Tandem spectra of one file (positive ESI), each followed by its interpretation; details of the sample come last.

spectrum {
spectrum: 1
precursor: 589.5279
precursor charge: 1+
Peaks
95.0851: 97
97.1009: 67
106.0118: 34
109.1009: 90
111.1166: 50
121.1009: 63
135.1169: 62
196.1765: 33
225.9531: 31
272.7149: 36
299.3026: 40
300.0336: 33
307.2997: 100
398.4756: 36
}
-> Best ion formula, uncertain: C37H69N2O3+. Another ion of the same compound would help confirm this. Confidence 0.54. Retention 62.2 min.
Assigned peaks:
95.0851: C7H11+
97.1009: C7H13+
109.1009: C8H13+
111.1166: C8H15+
121.1009: C9H13+
135.1169: C10H15+
307.2997: C21H39O+

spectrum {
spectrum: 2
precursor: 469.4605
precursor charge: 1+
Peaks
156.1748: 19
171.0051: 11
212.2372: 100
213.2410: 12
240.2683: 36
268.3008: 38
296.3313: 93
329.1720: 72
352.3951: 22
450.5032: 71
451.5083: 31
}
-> Best ion formula, uncertain: C30H61O3+. This scan alone may not settle the call. Retention 61.5 min.

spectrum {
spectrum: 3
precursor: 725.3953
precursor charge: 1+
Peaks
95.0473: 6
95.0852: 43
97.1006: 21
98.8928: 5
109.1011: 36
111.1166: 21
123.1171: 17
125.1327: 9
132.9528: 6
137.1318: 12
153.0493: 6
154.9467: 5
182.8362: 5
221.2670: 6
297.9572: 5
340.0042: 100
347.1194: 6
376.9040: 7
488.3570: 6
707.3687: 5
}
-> By mass alone: 137.1318 C10H17+, 125.1327 C9H17+, 123.1171 C9H15+, 111.1166 C8H15+, 109.1011 C8H13+, 97.1006 C7H13+, 95.0852 C7H11+. No confident formula. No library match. Retention 62.3 min.

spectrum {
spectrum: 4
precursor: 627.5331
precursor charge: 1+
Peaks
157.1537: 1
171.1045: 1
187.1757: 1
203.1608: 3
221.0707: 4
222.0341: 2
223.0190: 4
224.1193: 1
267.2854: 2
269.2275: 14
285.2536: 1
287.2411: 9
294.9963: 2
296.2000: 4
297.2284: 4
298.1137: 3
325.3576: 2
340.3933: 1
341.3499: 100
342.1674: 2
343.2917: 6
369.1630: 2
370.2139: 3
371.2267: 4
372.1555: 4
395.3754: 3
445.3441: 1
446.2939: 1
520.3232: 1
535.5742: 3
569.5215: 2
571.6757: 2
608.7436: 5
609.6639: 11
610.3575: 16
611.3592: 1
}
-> Best ion formula, uncertain: C41H71O4+. Much of the strong signal is not assigned to this ion. Retention 61.8 min.

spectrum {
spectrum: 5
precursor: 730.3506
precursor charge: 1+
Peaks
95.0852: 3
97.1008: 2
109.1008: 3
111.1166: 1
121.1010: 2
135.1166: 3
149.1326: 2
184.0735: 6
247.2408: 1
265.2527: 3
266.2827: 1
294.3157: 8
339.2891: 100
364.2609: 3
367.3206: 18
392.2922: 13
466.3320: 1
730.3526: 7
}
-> Tentative formulas, best first: C31H56NO18+ (score 0.11, explains 94%). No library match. Retention 62.3 min.

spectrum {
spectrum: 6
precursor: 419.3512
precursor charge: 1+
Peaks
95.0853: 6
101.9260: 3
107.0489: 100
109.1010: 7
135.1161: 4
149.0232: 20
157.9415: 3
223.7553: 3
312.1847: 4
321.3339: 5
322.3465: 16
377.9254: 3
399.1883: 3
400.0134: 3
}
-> [M+H]+ of C27H46O3; a weak lead is octadecyl 3-(4-hydroxyphenyl)propanoate, CCCCCCCCCCCCCCCCCCOC(=O)CCc1ccc(O)cc1 or something close to it. Confidence 0.51. Retention 62.2 min.
Assigned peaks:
95.0853: C7H11+
107.0489: C7H7O+
109.1010: C8H13+
135.1161: C10H15+
Chance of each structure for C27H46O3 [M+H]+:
octadecyl 3-(4-hydroxyphenyl)propanoate, CCCCCCCCCCCCCCCCCCOC(=O)CCc1ccc(O)cc1 (0.34)
decyl 3-(3,5-ditert-butyl-4-hydroxyphenyl)propanoate, CCCCCCCCCCOC(=O)CCc1cc(C(C)(C)C)c(O)c(C(C)(C)C)c1 (0.04)
other (0.62)

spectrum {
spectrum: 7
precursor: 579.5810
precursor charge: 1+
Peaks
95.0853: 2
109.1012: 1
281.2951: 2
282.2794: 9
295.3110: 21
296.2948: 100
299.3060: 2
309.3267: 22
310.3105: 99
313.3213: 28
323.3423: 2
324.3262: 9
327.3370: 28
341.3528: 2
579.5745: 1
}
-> [M+H]+ of C37H74N2O2; probably N-[2-(heptadecanoylamino)ethyl]octadecanamide, CCCCCCCCCCCCCCCCCC(=O)NCCNC(=O)CCCCCCCCCCCCCCCC or a near isomer. Class: Fatty Acyls. Confidence 0.74. Retention 61.6 min.
Assigned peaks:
282.2794: C18H36NO+
295.3110: C19H39N2+
296.2948: C19H38NO+
309.3267: C20H41N2+
310.3105: C20H40NO+
313.3213: C19H41N2O+
324.3262: C21H42NO+
327.3370: C20H43N2O+
Chance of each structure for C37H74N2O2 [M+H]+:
N-[2-(heptadecanoylamino)ethyl]octadecanamide, CCCCCCCCCCCCCCCCCC(=O)NCCNC(=O)CCCCCCCCCCCCCCCC (0.74)
other (0.26)

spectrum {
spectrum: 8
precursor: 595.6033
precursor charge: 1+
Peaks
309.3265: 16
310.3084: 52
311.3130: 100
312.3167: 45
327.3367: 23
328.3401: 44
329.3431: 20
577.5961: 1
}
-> Best ion formula, uncertain: C38H77N2O2+. The selected precursor is its M+2 isotope peak. Retention 62.7 min.

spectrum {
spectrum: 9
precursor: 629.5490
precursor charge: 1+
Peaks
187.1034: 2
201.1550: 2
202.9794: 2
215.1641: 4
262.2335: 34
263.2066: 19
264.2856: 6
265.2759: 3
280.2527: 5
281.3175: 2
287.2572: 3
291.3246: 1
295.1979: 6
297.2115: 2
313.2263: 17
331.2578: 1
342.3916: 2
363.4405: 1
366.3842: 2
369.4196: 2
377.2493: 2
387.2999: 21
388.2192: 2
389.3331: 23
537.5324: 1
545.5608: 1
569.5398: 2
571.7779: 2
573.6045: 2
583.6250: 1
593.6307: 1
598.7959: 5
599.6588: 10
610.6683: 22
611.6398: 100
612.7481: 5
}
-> Best ion formula, uncertain: C41H73O4+. This scan alone may not settle the call. Much of the strong signal is not assigned to this ion. Retention 61.9 min.

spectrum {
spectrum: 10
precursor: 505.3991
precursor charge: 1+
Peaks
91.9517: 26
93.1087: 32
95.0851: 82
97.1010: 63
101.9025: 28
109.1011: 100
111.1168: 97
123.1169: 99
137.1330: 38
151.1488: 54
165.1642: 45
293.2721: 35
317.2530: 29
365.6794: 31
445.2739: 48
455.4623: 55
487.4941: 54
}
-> Best ion formula, uncertain: C30H53N2O4+. Confidence 0.64. Retention 62.4 min.
Assigned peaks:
95.0851: C7H11+
97.1010: C7H13+
109.1011: C8H13+
111.1168: C8H15+
123.1169: C9H15+
137.1330: C10H17+
151.1488: C11H19+
165.1642: C12H21+

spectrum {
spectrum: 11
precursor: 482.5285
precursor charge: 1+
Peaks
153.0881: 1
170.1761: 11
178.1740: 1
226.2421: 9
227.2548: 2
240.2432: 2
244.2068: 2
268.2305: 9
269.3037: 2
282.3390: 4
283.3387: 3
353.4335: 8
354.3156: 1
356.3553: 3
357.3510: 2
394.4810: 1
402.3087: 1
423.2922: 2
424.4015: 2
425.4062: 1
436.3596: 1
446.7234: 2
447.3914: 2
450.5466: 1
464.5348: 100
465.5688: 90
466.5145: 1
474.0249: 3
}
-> Ion formula C32H68NO+; adduct and structure open. This scan alone may not settle the call. Much of the strong signal is not assigned to this ion. Retention 62.5 min.

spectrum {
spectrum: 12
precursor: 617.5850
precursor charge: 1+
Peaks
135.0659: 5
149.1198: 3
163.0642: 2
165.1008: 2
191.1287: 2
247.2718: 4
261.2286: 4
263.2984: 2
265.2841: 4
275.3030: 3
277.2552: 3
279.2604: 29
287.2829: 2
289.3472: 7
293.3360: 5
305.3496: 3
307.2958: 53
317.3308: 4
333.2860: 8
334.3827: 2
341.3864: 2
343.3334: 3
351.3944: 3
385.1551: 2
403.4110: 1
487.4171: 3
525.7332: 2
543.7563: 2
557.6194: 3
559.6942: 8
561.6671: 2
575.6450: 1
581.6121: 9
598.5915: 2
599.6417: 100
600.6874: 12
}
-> Best ion formula, uncertain: C41H77O3+. This scan alone may not settle the call. Much of the strong signal is not assigned to this ion. Retention 63.0 min.

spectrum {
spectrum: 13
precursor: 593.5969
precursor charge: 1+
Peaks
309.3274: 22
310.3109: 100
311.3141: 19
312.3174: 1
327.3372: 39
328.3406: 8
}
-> [M+H]+ of C38H76N2O2; probably CCCCCCCCCCCCCCCCCC(=O)NCCNC(=O)CCCCCCCCCCCCCCCCC or a near isomer. Class: Fatty Acyls. Confidence 0.75. Retention 62.6 min.
Assigned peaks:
309.3274: C20H41N2+
310.3109: C20H40NO+
327.3372: C20H43N2O+
Chance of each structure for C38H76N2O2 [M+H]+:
CCCCCCCCCCCCCCCCCC(=O)NCCNC(=O)CCCCCCCCCCCCCCCCC (0.75)
other (0.25)

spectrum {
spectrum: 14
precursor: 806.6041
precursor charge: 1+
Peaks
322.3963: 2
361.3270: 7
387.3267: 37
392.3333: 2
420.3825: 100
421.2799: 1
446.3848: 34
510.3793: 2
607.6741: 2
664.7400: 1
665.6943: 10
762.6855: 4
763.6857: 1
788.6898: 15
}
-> Ion formula C47H85NO7P+; adduct and structure open. Class: Glycerophospholipids. This scan alone may not settle the call. Confidence 0.97. Retention 61.5 min.
Assigned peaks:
387.3267: C26H43O2+
420.3825: C27H50NO2+

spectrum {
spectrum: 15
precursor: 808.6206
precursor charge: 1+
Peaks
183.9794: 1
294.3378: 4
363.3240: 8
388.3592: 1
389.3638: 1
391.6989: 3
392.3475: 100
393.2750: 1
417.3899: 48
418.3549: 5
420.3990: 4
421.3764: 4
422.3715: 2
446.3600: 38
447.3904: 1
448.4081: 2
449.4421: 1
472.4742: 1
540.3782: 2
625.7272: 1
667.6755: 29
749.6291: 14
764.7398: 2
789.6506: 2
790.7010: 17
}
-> Ion formula C47H87NO7P+; adduct and structure open. This scan alone may not settle the call. Retention 62.3 min.

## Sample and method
Source: Homo sapiens
Instrument: LTQ Orbitrap Velos
Sample: treatment: MERS-CoV expressing RFP infection; time: 12 hours; material: Calu-3 2B4 cells; method: lipidomics, positive mode
Project: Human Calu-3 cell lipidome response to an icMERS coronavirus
